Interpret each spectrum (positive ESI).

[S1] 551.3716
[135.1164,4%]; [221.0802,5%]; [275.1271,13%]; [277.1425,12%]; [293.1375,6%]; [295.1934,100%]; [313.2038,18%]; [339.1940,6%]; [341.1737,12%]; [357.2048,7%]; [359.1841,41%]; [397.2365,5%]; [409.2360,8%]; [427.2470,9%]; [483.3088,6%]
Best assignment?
Best ion formula, uncertain: C35H51O5+. Some main peaks are unassigned, so the spectrum may be mixed. It comes off at 549 s.

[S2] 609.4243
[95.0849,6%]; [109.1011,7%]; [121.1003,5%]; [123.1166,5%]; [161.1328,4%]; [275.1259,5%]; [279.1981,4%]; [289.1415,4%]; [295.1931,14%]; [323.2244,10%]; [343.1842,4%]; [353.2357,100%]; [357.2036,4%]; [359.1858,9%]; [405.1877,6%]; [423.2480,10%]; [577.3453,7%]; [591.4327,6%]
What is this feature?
By mass alone: 109.1011 C8H13+, 95.0849 C7H11+. It comes off at 553 s.

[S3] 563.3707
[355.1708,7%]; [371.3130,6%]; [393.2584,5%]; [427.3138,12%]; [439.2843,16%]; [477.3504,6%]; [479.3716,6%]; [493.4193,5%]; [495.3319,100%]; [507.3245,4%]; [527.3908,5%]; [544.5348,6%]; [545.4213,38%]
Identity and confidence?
Best ion formula, uncertain: C36H51O5+. Another ion of the same compound would help confirm this. Some main peaks are unassigned, so the spectrum may be mixed. It comes off at 558 s.

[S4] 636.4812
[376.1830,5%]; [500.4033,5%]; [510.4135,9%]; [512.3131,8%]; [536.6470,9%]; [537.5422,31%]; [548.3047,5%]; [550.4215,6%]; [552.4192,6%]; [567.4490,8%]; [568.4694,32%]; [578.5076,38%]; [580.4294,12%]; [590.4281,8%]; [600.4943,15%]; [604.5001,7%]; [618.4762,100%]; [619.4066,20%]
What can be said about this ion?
Best ion formula, uncertain: C37H66NO7+. It comes off at 558 s.

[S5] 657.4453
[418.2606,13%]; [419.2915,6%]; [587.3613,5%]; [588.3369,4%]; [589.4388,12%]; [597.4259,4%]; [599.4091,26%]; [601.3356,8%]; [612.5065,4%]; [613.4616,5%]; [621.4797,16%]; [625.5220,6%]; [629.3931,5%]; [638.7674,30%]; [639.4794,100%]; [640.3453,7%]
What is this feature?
Best ion formula, uncertain: C38H61N2O7+. This scan alone may not settle the call. It comes off at 560 s.

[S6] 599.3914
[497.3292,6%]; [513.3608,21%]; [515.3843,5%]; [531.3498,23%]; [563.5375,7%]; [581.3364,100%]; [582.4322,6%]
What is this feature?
Best ion formula, uncertain: C36H55O7+. This scan alone may not settle the call. Some main peaks are unassigned, so the spectrum may be mixed. It comes off at 563 s.

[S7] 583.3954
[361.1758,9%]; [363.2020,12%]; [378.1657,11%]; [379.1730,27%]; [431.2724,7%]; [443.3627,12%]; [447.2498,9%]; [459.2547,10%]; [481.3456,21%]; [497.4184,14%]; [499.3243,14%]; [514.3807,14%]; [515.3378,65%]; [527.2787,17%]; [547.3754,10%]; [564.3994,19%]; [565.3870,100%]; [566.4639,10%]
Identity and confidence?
Best ion formula, uncertain: C36H55O6+. This scan alone may not settle the call. It comes off at 566 s.

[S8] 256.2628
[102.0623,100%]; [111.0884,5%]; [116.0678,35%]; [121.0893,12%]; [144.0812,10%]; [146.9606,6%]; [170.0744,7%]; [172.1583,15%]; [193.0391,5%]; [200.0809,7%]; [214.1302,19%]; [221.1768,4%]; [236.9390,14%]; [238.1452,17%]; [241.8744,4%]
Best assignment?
Best ion formula, uncertain: C16H34NO+. This scan alone may not settle the call. Some main peaks are unassigned, so the spectrum may be mixed. It comes off at 567 s.

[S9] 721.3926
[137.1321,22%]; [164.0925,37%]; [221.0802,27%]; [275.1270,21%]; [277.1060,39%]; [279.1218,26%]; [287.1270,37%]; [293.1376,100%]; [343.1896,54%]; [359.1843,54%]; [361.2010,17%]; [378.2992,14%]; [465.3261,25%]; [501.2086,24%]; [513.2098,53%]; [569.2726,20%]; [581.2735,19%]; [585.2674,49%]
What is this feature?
By mass alone: 164.0925 C7H10N5+, 137.1321 C10H17+. It comes off at 569 s.

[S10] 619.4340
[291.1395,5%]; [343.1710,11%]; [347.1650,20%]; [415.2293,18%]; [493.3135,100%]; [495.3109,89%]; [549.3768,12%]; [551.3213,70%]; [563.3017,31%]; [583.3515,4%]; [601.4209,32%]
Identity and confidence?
Best ion formula, uncertain: C40H59O5+. Some main peaks are unassigned, so the spectrum may be mixed. It comes off at 569 s.

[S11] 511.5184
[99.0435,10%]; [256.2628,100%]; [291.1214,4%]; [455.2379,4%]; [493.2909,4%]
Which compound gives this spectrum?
Best ion formula, uncertain: C32H67N2O2+. Estimated probability 0.64. It comes off at 571 s.
Peak assignments: 99.0435 = C5H7O2+ | 256.2628 = C16H34NO+

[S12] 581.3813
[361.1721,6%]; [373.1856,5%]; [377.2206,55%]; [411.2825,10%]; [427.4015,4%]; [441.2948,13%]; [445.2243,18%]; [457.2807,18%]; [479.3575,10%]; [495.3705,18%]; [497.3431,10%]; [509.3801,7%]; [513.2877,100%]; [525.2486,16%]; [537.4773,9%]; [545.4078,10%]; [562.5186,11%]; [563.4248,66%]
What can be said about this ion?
Best ion formula, uncertain: C36H53O6+. This scan alone may not settle the call. Some main peaks are unassigned, so the spectrum may be mixed. It comes off at 573 s.

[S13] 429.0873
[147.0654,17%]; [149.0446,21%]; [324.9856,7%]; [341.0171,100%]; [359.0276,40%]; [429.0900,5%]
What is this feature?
Reads as siloxane background ion. Estimated probability 0.95. It comes off at 573 s.

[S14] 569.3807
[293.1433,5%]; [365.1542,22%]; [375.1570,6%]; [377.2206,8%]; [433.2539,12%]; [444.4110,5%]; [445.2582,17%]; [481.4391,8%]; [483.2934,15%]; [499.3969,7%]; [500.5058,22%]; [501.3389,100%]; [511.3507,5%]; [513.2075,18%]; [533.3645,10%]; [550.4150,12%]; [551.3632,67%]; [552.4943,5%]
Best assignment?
The ion is C35H53O6+. This scan alone may not settle the call. It comes off at 576 s.

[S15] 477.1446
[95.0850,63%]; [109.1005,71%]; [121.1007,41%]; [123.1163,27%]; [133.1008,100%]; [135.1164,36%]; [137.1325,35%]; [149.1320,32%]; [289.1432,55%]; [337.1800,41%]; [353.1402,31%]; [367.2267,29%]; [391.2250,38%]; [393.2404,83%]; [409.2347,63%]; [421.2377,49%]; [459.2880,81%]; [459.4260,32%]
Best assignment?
By mass alone: 149.1320 C11H17+, 137.1325 C10H17+, 135.1164 C10H15+, 133.1008 C10H13+, 123.1163 C9H15+, 121.1007 C9H13+, 109.1005 C8H13+, 95.0850 C7H11+. It comes off at 577 s.

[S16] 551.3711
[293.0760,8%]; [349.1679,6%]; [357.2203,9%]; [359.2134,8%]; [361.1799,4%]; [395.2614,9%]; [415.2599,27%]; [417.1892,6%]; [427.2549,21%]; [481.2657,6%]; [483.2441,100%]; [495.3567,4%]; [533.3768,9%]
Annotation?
Best ion formula, uncertain: C35H51O5+. This scan alone may not settle the call. Some main peaks are unassigned, so the spectrum may be mixed. It comes off at 579 s.

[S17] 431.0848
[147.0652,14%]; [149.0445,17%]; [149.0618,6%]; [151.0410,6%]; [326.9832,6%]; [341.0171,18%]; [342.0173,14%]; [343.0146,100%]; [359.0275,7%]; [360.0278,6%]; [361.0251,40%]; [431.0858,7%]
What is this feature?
Reads as metal adduct ion. Estimated probability 0.54. It comes off at 579 s.

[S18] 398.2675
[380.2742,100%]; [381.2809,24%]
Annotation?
The ion is C25H36NO3+. This scan alone may not settle the call. Some main peaks are unassigned, so the spectrum may be mixed. It comes off at 587 s.

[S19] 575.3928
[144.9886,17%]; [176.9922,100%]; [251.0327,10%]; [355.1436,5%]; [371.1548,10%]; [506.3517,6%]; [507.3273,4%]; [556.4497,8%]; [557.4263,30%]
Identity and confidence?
Best ion formula, uncertain: C34H55O7+. This scan alone may not settle the call. Some main peaks are unassigned, so the spectrum may be mixed. It comes off at 589 s.

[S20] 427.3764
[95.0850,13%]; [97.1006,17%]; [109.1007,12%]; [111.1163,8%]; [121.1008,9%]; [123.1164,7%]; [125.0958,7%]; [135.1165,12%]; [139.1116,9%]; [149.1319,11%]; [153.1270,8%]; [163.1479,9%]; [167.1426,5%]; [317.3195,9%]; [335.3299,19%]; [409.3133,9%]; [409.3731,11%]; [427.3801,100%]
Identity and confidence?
Formula candidates: C26H51O4+, score 0.75. If right, neutral C26H50O4, [M+H]+. Assuming C26H51O4+: peaks explained: 335.3299 C23H43O+, 317.3195 C23H41+, 167.1426 C11H19O+, 163.1479 C12H19+, 153.1270 C10H17O+, 149.1319 C11H17+, 139.1116 C9H15O+, 135.1165 C10H15+, 125.0958 C8H13O+, 123.1164 C9H15+, 121.1008 C9H13+, 111.1163 C8H15+, 109.1007 C8H13+, 97.1006 C7H13+, 95.0850 C7H11+. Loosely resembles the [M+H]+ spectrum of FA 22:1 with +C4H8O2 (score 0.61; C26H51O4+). It comes off at 592 s.

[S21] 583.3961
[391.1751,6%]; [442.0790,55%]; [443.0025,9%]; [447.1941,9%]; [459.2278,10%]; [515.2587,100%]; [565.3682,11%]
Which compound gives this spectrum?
Best ion formula, uncertain: C36H55O6+. This scan alone may not settle the call. Some main peaks are unassigned, so the spectrum may be mixed. It comes off at 594 s.

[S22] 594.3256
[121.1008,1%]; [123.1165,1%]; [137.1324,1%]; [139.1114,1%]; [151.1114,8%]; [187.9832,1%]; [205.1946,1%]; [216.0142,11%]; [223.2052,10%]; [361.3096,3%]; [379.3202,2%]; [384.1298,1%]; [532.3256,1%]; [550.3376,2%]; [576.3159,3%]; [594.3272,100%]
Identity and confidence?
Neutral losses: H2O to 576.3159, CO2 to 550.3376. Formula candidates: C32H52NO5S2+, score 0.80. Assuming C32H52NO5S2+: fragment formulas: 576.3159 C32H50NO4S2+, 550.3376 C31H52NO3S2+, 532.3256 C31H50NO2S2+, 384.1298 C18H26NO4S2+, 379.3202 C24H43O3+, 361.3096 C24H41O2+, 223.2052 C15H27O+, 216.0142 C8H10NO2S2+, 205.1946 C15H25+, 187.9832 C6H6NO2S2+, 151.1114 C10H15O+, 139.1114 C9H15O+, 137.1324 C10H17+, 123.1165 C9H15+, 121.1008 C9H13+. It comes off at 594 s.

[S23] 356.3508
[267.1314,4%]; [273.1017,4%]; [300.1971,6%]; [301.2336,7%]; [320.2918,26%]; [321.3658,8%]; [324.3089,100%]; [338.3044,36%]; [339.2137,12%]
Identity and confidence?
Best ion formula, uncertain: C22H46NO2+. It comes off at 594 s.

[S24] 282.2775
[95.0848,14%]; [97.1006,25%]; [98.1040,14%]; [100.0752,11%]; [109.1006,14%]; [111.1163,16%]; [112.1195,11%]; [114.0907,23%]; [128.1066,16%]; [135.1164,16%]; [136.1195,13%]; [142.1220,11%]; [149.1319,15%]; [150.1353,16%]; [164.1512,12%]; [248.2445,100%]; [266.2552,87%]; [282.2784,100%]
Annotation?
The ion is C18H36NO+. It comes off at 596 s.

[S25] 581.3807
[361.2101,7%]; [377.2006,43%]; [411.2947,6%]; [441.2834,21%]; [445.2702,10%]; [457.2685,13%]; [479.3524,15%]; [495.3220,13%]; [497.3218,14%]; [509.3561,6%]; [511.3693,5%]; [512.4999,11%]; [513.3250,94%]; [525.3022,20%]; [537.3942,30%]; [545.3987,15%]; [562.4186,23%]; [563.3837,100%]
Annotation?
Best ion formula, uncertain: C36H53O6+. This scan alone may not settle the call. Some main peaks are unassigned, so the spectrum may be mixed. It comes off at 597 s.

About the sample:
Source given for the study: soil microbial community
Mass spectrometer: LTQ Orbitrap Velos Pro
Preparation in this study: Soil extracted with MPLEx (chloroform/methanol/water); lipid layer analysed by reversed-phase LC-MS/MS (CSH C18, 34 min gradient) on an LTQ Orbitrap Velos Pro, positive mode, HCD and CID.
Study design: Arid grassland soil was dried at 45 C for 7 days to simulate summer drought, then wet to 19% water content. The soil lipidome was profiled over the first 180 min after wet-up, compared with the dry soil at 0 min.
This injection: method: LC-MS/MS positive mode, reversed-phase lipidomics; treatment: rewetting with water to 19% gravimetric water; material: arid grassland soil; time: 10 min after wet-up
Data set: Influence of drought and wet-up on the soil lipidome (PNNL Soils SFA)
Keywords: soil lipidomics, drought, wet-up
